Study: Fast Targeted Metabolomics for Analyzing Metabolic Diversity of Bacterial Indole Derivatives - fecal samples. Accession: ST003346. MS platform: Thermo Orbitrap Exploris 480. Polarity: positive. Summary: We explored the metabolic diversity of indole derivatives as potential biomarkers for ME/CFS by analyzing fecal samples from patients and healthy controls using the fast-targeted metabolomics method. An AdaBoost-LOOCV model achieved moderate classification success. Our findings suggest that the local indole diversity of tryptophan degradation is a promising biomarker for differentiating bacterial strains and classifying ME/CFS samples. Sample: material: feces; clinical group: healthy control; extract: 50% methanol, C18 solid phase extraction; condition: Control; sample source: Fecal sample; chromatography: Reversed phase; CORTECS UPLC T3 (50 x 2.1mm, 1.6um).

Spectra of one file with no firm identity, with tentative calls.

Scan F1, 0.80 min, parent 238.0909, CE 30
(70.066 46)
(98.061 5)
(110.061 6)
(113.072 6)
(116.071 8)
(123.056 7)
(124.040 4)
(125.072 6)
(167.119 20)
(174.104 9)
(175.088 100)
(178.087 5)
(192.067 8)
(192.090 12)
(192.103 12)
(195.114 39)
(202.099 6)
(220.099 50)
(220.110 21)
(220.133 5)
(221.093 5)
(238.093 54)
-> Tentative composition C11H13N2O4+. What was isolated is the M+1 isotope of that ion. Confidence 0.73.

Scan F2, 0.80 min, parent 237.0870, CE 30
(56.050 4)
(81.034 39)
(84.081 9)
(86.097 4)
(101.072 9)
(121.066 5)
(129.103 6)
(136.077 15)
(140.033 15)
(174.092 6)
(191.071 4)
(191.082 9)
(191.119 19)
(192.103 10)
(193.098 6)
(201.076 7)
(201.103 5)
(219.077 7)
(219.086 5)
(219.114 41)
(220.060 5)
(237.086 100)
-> Tentative composition C11H13N2O4+. A better scan would help confirm this.

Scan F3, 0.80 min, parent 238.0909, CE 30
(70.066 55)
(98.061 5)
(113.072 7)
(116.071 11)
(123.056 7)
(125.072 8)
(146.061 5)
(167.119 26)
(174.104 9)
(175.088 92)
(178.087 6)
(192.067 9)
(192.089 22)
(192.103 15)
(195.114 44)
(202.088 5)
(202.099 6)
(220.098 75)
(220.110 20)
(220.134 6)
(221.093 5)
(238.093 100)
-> Tentative composition C11H13N2O4+. What was isolated is the M+1 isotope of that ion.
